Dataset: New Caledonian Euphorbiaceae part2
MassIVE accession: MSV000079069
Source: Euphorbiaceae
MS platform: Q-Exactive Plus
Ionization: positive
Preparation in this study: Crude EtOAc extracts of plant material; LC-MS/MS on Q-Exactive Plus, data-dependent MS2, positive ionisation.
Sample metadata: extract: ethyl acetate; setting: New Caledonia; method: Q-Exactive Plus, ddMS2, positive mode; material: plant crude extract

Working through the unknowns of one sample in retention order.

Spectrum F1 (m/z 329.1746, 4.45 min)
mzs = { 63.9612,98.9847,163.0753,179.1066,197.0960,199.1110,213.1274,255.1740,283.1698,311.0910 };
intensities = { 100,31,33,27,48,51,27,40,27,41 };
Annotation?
No confident formula. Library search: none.

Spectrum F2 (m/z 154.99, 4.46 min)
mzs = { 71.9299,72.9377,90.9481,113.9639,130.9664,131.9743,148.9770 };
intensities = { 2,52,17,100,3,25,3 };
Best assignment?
Reads as inorganic or metal-containing ion.

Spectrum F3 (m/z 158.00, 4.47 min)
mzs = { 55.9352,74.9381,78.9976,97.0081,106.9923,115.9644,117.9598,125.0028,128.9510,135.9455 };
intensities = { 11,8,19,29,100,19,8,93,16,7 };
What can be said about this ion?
Reads as inorganic or metal-containing ion. A better scan would help confirm this.

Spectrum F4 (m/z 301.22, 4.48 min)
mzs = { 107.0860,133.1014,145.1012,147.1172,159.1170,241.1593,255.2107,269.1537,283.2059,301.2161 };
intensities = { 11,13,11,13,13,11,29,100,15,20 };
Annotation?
No confident formula. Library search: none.

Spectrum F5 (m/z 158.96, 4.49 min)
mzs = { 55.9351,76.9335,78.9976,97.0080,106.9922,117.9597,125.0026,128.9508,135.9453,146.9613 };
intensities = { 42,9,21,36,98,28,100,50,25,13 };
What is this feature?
Probably not a sample metabolite as such: calcium adduct ion, CaC4H2NO2Na+.

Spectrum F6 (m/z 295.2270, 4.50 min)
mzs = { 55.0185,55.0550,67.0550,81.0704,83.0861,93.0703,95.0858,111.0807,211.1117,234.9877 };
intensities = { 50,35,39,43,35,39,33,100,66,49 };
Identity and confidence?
By mass alone: 111.0807 C7H11O+, 95.0858 C7H11+, 93.0703 C7H9+, 83.0861 C6H11+, 81.0704 C6H9+. No confident formula. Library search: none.

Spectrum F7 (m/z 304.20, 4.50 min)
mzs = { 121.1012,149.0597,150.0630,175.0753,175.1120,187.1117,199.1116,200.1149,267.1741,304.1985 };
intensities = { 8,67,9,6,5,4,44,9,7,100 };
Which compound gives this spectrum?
Likely formula C19H26O3 ([M+H]+, ion C19H27O3+). What was isolated is the M+1 isotope of that ion.

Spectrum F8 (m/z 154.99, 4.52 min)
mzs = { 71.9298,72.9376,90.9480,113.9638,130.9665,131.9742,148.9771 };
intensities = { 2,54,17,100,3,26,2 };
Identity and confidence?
Reads as inorganic or metal-containing ion.
